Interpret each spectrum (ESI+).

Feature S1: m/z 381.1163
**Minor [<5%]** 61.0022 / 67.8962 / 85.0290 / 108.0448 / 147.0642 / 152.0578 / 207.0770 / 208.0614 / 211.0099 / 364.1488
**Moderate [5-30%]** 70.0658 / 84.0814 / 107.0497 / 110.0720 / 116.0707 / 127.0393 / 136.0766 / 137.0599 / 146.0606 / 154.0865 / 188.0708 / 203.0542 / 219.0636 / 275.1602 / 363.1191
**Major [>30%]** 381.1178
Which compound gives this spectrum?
Mass differences fit C6H10O5 to 219.0636. Low-mass fragments fit 136.0766 C8H10NO+, 127.0393 C6H7O3+, 110.0720 C5H8N3+, 108.0448 C6H6NO+, 107.0497 C7H7O+, 85.0290 C4H5O2+, 84.0814 C5H10N+, 70.0658 C4H8N+. No confident formula. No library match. Observed at 4.5 min.

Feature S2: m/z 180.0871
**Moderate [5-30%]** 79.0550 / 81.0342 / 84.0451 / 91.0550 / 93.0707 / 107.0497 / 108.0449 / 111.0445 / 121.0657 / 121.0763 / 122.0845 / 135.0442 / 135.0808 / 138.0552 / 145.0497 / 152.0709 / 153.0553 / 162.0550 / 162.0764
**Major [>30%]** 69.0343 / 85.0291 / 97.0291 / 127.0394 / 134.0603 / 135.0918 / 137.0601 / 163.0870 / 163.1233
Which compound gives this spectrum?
Ion formula C6H14NO5+; adduct and structure open. Some main peaks are unassigned, so the spectrum may be mixed. Observed at 4.4 min.

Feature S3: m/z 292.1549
**Minor [<5%]** 70.0660 / 71.0863 / 74.0245 [C2H4NO2+] / 79.0551 / 86.0608 / 95.0865 / 122.0606 / 126.0552 / 136.0762 / 149.0239 [C8H5O3+] / 168.0662 / 169.1063
**Moderate [5-30%]** 108.0531 / 116.0712 [C5H10NO2+] / 122.0970 [C8H12N+] / 140.1074 [C8H14NO+] / 168.1025 [C9H14NO2+] / 187.1161
**Major [>30%]** 107.0498 [C7H7O+] / 186.1131 [C9H16NO3+] / 292.1551 [C16H22NO4+ (precursor)]
What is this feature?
Likely formula C16H21NO4 ([M+H]+, ion C16H22NO4+). Estimated probability 0.82. Observed at 4.3 min.

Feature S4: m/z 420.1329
**Minor [<5%]** 85.0291 / 97.0290 / 98.9907 / 108.0532 / 116.0712 / 122.0368 / 127.0396 / 142.0326 / 158.0277 / 171.0111 / 184.0439 / 200.0380 / 202.0538 / 212.0392 / 230.0490 / 249.0621 / 402.1234 / 403.1848 / 420.1312 [C17H26NO9S+ (precursor)]
**Moderate [5-30%]** 100.0222 [C4H6NS+] / 138.0636 / 146.0275 [C5H8NO2S+] / 188.0381 [C7H10NO3S+] / 248.0595 [C9H14NO5S+] / 267.0728
**Major [>30%]** 107.0498 [C7H7O+] / 137.0601 [C8H9O2+] / 266.0701 [C9H16NO6S+]
Identity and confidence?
Likely formula C17H25NO9S ([M+H]+, ion C17H26NO9S+). Estimated probability 0.89. Observed at 4.5 min.

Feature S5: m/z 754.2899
**Minor [<5%]** 81.0341 / 97.0291 / 109.0289 / 127.0398 / 127.0590 / 145.0695 / 204.0872 [C8H14NO5+]
**Moderate [5-30%]** 84.0452 [C4H6NO+] / 96.0451 [C5H6NO+] / 98.0608 [C5H8NO+] / 139.0589 / 144.0659 [C6H10NO3+] / 168.0660 [C8H10NO3+] / 186.0766 [C8H12NO4+] / 277.1122 / 294.1190 [C11H20NO8+] / 479.1885 [C19H31N2O12+] / 480.1923
**Major [>30%]** 126.0555 [C6H8NO2+] / 138.0554 [C7H8NO2+] / 276.1086 [C11H18NO7+]
Identity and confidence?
Tentatively CC(=O)NC1C(OC2C(CO)OC(O)C(NC(C)=O)C2OC(C)C(=O)O)OC(CO)C(OC2OC(CO)C(O)C(OC(C)C(=O)O)C2NC(C)=O)C1O or a related isomer (C30H49N3O20, [M+H-H2O]+). Estimated probability 0.52. Observed at 4.4 min.
Chance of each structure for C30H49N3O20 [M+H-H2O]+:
- CC(=O)NC1C(OC2C(CO)OC(O)C(NC(C)=O)C2OC(C)C(=O)O)OC(CO)C(OC2OC(CO)C(O)C(OC(C)C(=O)O)C2NC(C)=O)C1O: 17%
- something else: 83%

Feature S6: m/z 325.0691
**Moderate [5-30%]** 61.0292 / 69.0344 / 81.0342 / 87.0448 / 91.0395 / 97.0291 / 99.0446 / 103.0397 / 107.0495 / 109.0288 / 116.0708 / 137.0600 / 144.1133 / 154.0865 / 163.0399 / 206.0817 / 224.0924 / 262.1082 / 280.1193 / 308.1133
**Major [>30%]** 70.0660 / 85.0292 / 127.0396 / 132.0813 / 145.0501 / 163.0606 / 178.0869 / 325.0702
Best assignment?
Low-mass fragments fit 145.0501 C6H9O4+, 132.0813 C9H10N+, 127.0396 C6H7O3+, 116.0708 C5H10NO2+, 109.0288 C6H5O2+, 107.0495 C7H7O+, 103.0397 C4H7O3+, 99.0446 C5H7O2+, 97.0291 C5H5O2+, 91.0395 C3H7O3+, 87.0448 C4H7O2+, 85.0292 C4H5O2+, 81.0342 C5H5O+, 61.0292 C2H5O2+. No confident formula. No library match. Observed at 4.4 min.

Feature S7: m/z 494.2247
**Minor [<5%]** 69.0345 / 81.0342 / 84.0813 / 86.0973 / 97.0287 / 108.0532 / 108.0813 / 109.0284 / 110.0718 / 136.0760 / 137.0602 [C8H9O2+] / 137.1371 / 147.0764 / 187.0609 / 218.1140 / 314.1606 / 327.3695 / 351.8711
**Moderate [5-30%]** 70.0658 / 85.0291 [C4H5O2+] / 127.0393 [C6H7O3+] / 211.0973 [C11H15O4+] / 494.2243 [C21H36NO12+ (precursor)]
**Major [>30%]** 107.0498 [C7H7O+]
Identity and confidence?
Ion formula probably C21H36NO12+. Estimated probability 0.61. Observed at 4.4 min.

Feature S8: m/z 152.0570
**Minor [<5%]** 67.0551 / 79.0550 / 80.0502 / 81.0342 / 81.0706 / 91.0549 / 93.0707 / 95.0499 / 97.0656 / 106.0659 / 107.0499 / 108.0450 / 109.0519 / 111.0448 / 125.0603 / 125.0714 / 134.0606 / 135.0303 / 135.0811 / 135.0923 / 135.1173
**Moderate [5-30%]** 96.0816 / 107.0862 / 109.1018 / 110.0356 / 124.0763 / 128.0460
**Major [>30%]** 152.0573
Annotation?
Ion formula C5H6N5O+; adduct and structure open. Observed at 4.3 min.

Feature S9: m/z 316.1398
**Minor [<5%]** 72.0815 [C4H10N+] / 81.0340 / 136.0757 [C8H10NO+] / 138.0549 [C7H8NO2+] / 155.0703 / 166.0867 [C9H12NO2+] / 192.1021 [C11H14NO2+] / 238.0725 [C11H12NO5+ loss of C3H10O2] / 244.0972 [C14H14NO3+ loss of H8O4] / 262.1081
**Moderate [5-30%]** 70.0658 [C4H8N+] / 84.0816 [C5H10N+] / 86.0970 [C5H12N+] / 97.0290 [C5H5O2+] / 110.0718 / 116.0709 [C5H10NO2+] / 137.0600 [C8H9O2+] / 152.0568 [C4H10NO5+] / 154.0867 [C8H12NO2+] / 178.0867 [C10H12NO2+] / 192.0520 [C6H10NO6+] / 194.0819 [C10H12NO3+] / 211.0659 / 298.1279
**Major [>30%]** 107.0498 [C7H7O+] / 164.0572 [C5H10NO5+] / 210.0626 [C6H12NO7+] / 316.1393 [C14H22NO7+ (precursor)]
What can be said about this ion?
Ion formula probably C14H22NO7+. Estimated probability 0.65. Observed at 4.5 min.

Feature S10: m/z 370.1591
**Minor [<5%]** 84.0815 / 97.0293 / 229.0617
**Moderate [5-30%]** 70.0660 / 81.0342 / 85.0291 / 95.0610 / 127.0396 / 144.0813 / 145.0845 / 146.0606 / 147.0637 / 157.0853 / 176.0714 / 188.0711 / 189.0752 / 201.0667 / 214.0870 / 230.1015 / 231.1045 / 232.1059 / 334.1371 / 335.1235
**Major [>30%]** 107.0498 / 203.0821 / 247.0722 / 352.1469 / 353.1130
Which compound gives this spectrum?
Mass differences fit H2O + NH3 to 335.1235. Low-mass fragments fit 144.0813 C10H10N+, 127.0396 C6H7O3+, 107.0498 C7H7O+, 95.0610 C5H7N2+, 85.0291 C4H5O2+, 81.0342 C5H5O+. No confident formula. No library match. Observed at 4.4 min.

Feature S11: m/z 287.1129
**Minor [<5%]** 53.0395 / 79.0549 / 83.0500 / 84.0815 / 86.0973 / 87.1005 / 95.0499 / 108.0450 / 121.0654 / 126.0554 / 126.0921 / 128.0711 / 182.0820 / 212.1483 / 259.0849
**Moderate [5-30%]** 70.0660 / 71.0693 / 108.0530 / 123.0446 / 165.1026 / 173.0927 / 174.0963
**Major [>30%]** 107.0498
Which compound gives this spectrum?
Mass differences fit C6H12O6 to 107.0498. Low-mass fragments fit 165.1026 C9H13N2O+, 123.0446 C7H7O2+, 107.0498 C7H7O+. No confident formula. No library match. Observed at 4.4 min.

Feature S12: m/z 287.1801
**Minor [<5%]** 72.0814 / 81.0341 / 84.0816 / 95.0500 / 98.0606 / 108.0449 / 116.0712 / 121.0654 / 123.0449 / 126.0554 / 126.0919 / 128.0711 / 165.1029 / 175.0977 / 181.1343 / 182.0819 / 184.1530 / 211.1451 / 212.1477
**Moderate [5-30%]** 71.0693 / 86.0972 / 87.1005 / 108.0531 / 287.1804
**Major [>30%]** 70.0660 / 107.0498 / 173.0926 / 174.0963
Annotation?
Likely formula C13H23N3O4 ([M+H]+, ion C13H24N3O4+). Likely class: Carboxylic acids and derivatives. What was isolated is the M+1 isotope of that ion. Estimated probability 0.89. Observed at 4.4 min.

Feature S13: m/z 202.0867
**Minor [<5%]** 60.0818 / 79.0550 [C6H7+] / 83.0500 [C5H7O+] / 86.0971 / 87.0447 [C4H7O2+] / 97.0292 [C5H5O2+] / 101.0607 / 107.0498 [C7H7O+ loss of C5H5NO] / 108.0449 [C6H6NO+ loss of C6H6O] / 110.0968 / 125.0234 / 127.0590 / 160.0761 [C10H10NO+ loss of C2H2O] / 171.0439 / 184.0979 / 184.1331
**Moderate [5-30%]** 70.0660 [C4H8N+] / 80.0501 [C5H6N+] / 86.0608 [C4H8NO+] / 112.0763 / 138.0917 / 142.0868 / 143.0732 [C10H9N+•] / 156.1024 / 156.1387 / 184.0845
**Major [>30%]** 126.0555 [C6H8NO2+ loss of C6H4] / 202.0861 [C12H12NO2+ (precursor)]
What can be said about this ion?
Likely formula C12H11NO2 ([M+H]+, ion C12H12NO2+). Estimated probability 0.77. Observed at 4.5 min.

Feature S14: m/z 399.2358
**Minor [<5%]** 60.0565 / 69.0705 / 71.0693 / 84.0816 [C5H10N+] / 85.0291 [C4H5O2+] / 107.0496 [C7H7O+] / 115.0869 [C5H11N2O+] / 148.1125 [C10H14N+] / 176.0573 [C7H6N5O+] / 268.0796 / 313.1248 / 315.1357 / 363.1583 / 381.1687 / 382.1532
**Moderate [5-30%]** 84.0451 [C4H6NO+] / 112.0873 [C5H10N3+] / 116.0713 [C5H10NO2+] / 127.0394 [C6H7O3+] / 129.0664 [C5H9N2O2+] / 158.0927 [C6H12N3O2+] / 175.1196 [C6H15N4O2+] / 197.1292 [C10H17N2O2+] / 314.1219
**Major [>30%]** 70.0660 [C4H8N+] / 86.0972 [C5H12N+] / 356.1325 / 399.2367 [C17H31N6O5+ (precursor)]
Annotation?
Ion formula C17H31N6O5+; adduct and structure open. Likely class: Polypeptides. Estimated probability 0.99. Observed at 4.4 min.

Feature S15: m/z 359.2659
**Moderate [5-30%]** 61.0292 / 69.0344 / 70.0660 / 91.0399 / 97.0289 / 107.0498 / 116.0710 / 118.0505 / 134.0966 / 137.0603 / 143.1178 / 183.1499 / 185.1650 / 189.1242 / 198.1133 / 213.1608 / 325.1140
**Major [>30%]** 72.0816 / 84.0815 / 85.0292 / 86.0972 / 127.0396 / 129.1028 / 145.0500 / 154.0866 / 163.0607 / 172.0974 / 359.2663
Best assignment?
Low-mass fragments fit 172.0974 C8H14NO3+, 154.0866 C8H12NO2+, 145.0500 C6H9O4+, 137.0603 C8H9O2+, 134.0966 C9H12N+, 129.1028 C6H13N2O+, 127.0396 C6H7O3+, 118.0505 C4H8NO3+, 116.0710 C5H10NO2+, 107.0498 C7H7O+, 97.0289 C5H5O2+, 91.0399 C3H7O3+, 86.0972 C5H12N+, 85.0292 C4H5O2+, 84.0815 C5H10N+, 72.0816 C4H10N+. No confident formula. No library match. Observed at 4.4 min.

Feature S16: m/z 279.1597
**Minor [<5%]** 70.0659 / 81.0340 / 93.0706 / 107.0502 / 121.0290 / 121.0651 / 127.0395 / 146.0605 / 149.0715 / 154.0862 / 158.0605 / 167.0346 / 168.0416 / 174.0556 / 174.1126 / 217.0728 / 222.1131 / 233.1290 / 234.0766 / 234.1142 / 261.1233 / 262.0746
**Moderate [5-30%]** 57.0708 [C4H9+] / 150.0271 / 177.0668 / 216.1161 / 262.1209
**Major [>30%]** 149.0238 [C8H5O3+]
Identity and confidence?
Likely formula C16H22O4 ([M+H]+, ion C16H23O4+). Estimated probability 0.90. Observed at 4.4 min.
Chance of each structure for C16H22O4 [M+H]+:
- Diisobutyl phthalate, CC(C)COC(=O)c1ccccc1C(=O)OCC(C)C: 19%
- Octyl hydrogen phthalate, CCCCCCCCOC(=O)c1ccccc1C(=O)O: 13%
- Dibutyl phthalate, CCCCOC(=O)c1ccccc1C(=O)OCCCC: 10%
- 2-Methyl butyl propyl phthalate, CCCOC(=O)c1ccccc1C(=O)OCC(C)CC: 3%
- something else: 55%

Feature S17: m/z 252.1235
**Minor [<5%]** 69.0345 [C4H5O+] / 70.0660 [C4H8N+] / 73.0656 [C4H9O+] / 110.0608 / 123.0446 [C7H7O2+] / 127.0388 / 129.0707 [C10H9+] / 131.0857 / 151.0394 / 194.1183 [C11H16NO2+ loss of C2H2O2] / 197.1176 [C11H17O3+ loss of C2HNO] / 207.1223
**Moderate [5-30%]** 81.0343 [C5H5O+] / 84.0815 [C5H10N+] / 85.0292 [C4H5O2+] / 97.0292 [C5H5O2+] / 124.0400 [C6H6NO2+] / 149.0603 [C9H9O2+] / 157.0652 [C11H9O+ loss of C2H9NO3] / 192.0882 / 204.0660 [C11H10NO3+ loss of C2H8O] / 206.0833 / 206.1180 [C12H16NO2+ loss of CH2O2] / 234.0794 / 235.1165
**Major [>30%]** 98.9849 / 234.1131 [C13H16NO3+ loss of H2O] / 252.1237 [C13H18NO4+ (precursor)]
What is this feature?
Likely formula C13H17NO4 ([M+H]+, ion C13H18NO4+). Estimated probability 0.83. Observed at 4.3 min.

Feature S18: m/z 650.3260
**Minor [<5%]** 85.0290 [C4H5O2+] / 96.0448 [C5H6NO+] / 130.0502 [C5H8NO3+] / 172.0987 / 184.2073 [C12H26N+] / 191.1168 / 195.1125
**Moderate [5-30%]** 72.0816 [C4H10N+] / 84.0450 [C4H6NO+] / 107.0494 [C7H7O+] / 129.1027 [C6H13N2O+] / 144.0654 [C6H10NO3+] / 168.0660 [C8H10NO3+] / 276.1566 [C11H22N3O5+] / 383.1072 [C11H19N4O11+] / 632.3101
**Major [>30%]** 84.0815 [C5H10N+] / 126.0555 [C6H8NO2+] / 130.0869 [C6H12NO2+] / 138.0554 [C7H8NO2+] / 144.1022 [C7H14NO2+] / 147.1133 [C6H15N2O2+] / 447.2474 [C19H35N4O8+] / 650.3245 [C27H48N5O13+ (precursor)]
Best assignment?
Ion formula probably C27H48N5O13+. Estimated probability 0.51. Observed at 4.5 min.

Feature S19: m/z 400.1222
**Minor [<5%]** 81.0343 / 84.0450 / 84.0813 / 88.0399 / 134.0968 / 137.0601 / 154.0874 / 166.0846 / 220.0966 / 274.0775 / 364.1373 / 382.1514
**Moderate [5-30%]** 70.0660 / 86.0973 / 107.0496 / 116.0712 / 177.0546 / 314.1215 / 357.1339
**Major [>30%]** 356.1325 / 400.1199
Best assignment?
Mass differences fit CO2 to 356.1325, C3H2O3 to 314.1215. Low-mass fragments fit 116.0712 C5H10NO2+, 107.0496 C7H7O+, 86.0973 C5H12N+. Candidate ion formulas, none certain: C15H23NNaO10+ 0.36. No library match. Observed at 4.5 min.

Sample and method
Species: Cyrtopodium glutiniferum
Mass spectrometer: Q Exactive Plus
Preparation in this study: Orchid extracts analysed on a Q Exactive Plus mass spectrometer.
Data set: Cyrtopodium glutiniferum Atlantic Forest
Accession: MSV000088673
